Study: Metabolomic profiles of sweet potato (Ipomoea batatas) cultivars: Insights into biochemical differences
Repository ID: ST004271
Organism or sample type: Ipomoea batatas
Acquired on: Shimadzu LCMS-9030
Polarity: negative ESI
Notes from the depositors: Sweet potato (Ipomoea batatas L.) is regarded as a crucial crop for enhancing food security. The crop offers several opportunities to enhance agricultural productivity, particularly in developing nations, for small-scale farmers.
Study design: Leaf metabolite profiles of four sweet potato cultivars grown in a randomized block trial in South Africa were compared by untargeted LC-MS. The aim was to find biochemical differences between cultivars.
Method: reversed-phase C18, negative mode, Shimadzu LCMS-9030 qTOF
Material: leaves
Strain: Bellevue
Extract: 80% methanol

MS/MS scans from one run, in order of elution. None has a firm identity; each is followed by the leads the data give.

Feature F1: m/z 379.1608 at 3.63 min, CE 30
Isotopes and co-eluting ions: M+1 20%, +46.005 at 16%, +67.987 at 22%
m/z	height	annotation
155.1066	100	C9H15O2-
165.9859	11
181.0874	36	C10H13O3-
199.0971	39	C10H15O4-
-> Composition C16H27O10-; not identified further. A better scan would help confirm this.

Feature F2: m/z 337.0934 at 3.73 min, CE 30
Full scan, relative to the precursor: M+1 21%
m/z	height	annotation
127.0398	6	C6H7O3-
173.0458	5	C7H9O5-
191.0559	100	C7H11O6-
-> Likely O=C(C=Cc1ccc(O)cc1)OC1CC(O)(C(=O)O)CC(O)C1O or a close isomer (C16H18O8, [M-H]-). Class: Organooxygen compounds.
Possible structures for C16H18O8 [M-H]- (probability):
  28% O=C(C=Cc1ccc(O)cc1)OC1CC(O)(C(=O)O)CC(O)C1O
  13% O=C(C=Cc1ccc(O)cc1)OC1(C(=O)O)CC(O)C(O)C(O)C1
  3% 4-P-Coumaroylquinic acid, O=C(C=Cc1ccc(O)cc1)OC1C(O)CC(O)(C(=O)O)CC1O
  3% O=C(C=Cc1ccc(O)cc1)OC(=O)C1(O)CC(O)C(O)C(O)C1
  53% other

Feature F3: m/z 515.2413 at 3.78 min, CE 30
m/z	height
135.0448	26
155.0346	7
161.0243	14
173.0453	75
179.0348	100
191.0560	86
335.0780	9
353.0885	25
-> Small ions: 173.0453 C7H9O5-. Ranked ion formulas (unconfirmed): C25H40O9P-, score 0.32. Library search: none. The spectrum may be mixed.

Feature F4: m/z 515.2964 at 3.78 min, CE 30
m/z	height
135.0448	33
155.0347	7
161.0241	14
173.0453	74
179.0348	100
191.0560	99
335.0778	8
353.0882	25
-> Small ions: 173.0453 C7H9O5-, 155.0347 C7H7O4-. No formula scored well. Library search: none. The spectrum may be mixed.

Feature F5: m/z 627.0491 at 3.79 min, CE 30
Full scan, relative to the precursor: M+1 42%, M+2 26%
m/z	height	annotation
110.9760	9	CH3O4S-
135.0457	8	C8H7O2-
165.0013	7	C8H5O2S-
173.0452	23	C7H9O5-
179.0343	37	C9H7O4-
191.0559	75
192.9965	65	C9H5O3S-
208.9914	13	C9H5O4S-
267.8465	5
353.0874	100
385.0608	16
515.1211	38
516.1196	10
547.0898	50	C25H23O12S-
-> Likely formula C25H24O15S2 ([M-H]-, ion C25H23O15S2-).

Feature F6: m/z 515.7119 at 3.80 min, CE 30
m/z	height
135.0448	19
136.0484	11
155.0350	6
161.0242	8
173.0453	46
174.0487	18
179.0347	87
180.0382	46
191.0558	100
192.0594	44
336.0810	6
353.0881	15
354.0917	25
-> Small ions: 173.0453 C7H9O5-, 155.0350 C7H7O4-. No formula scored well. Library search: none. The spectrum may be mixed.

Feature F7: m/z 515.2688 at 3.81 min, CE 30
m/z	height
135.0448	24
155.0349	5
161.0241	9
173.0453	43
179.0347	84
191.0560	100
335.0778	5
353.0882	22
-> Reads as multiply charged ion. Another ion of the same compound would help confirm this. The spectrum may be mixed.

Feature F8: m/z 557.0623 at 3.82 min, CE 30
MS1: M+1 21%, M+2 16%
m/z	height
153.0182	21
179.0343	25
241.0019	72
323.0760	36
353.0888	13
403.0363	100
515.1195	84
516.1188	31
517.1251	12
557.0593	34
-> Best ion formula, uncertain: C22H21O15S-. A better scan would help confirm this.

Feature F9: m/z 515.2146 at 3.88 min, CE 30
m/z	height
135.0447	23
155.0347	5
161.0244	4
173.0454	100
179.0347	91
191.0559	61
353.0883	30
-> Ranked ion formulas (unconfirmed): C24H35O12-, score 0.91. If right, neutral C24H36O12, [M-H]-. If C24H35O12-: main product ions: 353.0883 C16H17O9-, 191.0559 C7H11O6-, 179.0347 C9H7O4-, 173.0454 C7H9O5-, 161.0244 C9H5O3-, 155.0347 C7H7O4-, 135.0447 C8H7O2-. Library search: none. The spectrum may be mixed.

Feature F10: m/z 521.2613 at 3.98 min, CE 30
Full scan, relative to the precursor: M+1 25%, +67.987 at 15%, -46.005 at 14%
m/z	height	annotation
113.0243	70	C5H5O3-
161.0446	52	C6H9O5-
415.2362	100
-> Composition C24H41O12-; not identified further.

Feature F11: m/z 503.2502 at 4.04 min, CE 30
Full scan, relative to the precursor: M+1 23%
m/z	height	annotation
135.0444	34	C8H7O2-
161.0240	100	C9H5O3-
173.0463	41	C7H9O5-
191.0561	52	C7H11O6-
341.0931	84
423.1595	40
-> Best ion formula, uncertain: C24H39O11-. A better scan would help confirm this.

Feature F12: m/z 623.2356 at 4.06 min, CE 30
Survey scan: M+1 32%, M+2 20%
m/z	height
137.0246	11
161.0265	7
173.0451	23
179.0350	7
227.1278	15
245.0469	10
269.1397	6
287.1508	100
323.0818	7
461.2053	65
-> Likely formula C30H40O14 ([M-H]-, ion C30H39O14-).

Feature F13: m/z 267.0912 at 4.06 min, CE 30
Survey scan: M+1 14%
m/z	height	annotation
141.1293	23	C9H17O-
187.1338	100	C10H19O3-
-> Likely formula C10H20O6S ([M-H]-, ion C10H19O6S-).

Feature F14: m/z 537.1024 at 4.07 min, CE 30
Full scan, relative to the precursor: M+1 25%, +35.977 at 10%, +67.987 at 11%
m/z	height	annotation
173.0453	10	C7H9O5-
179.0358	15	C9H7O4- caffeate
201.0174	24	C9H6NaO4-
335.0779	6	C16H15O8-
375.0704	100
-> [M+Na-2H]- of C25H24O12, probably 3,4-di-O-caffeoylquinic acid, O=C(C=Cc1ccc(O)c(O)c1)OC1CC(O)(C(=O)O)CC(O)C1OC(=O)C=Cc1ccc(O)c(O)c1. Class: Organooxygen compounds. Another ion of the same compound would help confirm this.

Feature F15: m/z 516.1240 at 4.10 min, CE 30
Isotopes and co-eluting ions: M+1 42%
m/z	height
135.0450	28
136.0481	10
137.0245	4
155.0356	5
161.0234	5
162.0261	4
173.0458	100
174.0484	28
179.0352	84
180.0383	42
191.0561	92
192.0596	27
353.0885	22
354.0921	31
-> [M-H]- of C25H24O12, probably 3,4-di-O-caffeoylquinic acid, O=C(C=Cc1ccc(O)c(O)c1)OC1CC(O)(C(=O)O)CC(O)C1OC(=O)C=Cc1ccc(O)c(O)c1. Class: Organooxygen compounds. The selected precursor is its M+1 isotope peak.

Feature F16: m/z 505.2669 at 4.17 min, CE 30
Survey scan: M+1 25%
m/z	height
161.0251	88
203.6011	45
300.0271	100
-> Best ion formula, uncertain: C24H41O11-. A better scan would help confirm this. Much of the strong signal is not assigned to this ion.

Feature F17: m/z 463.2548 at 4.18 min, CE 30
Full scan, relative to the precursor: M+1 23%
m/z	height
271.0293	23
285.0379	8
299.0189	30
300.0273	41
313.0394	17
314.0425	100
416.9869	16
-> Best ion formula, uncertain: C22H39O10-. A better scan would help confirm this. Much of the strong signal is not assigned to this ion.

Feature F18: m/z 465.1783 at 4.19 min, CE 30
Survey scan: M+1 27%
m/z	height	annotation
133.0288	10	C8H5O2-
135.0442	7	C8H7O2-
161.0239	100	C9H5O3-
-> Likely formula C23H30O10 ([M-H]-, ion C23H29O10-). Class: Cinnamic acids and derivatives.

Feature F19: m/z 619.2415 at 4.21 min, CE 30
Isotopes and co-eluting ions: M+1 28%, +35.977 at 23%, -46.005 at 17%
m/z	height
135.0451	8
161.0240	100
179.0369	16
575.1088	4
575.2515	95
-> Best ion formula, uncertain: C31H39O13-.
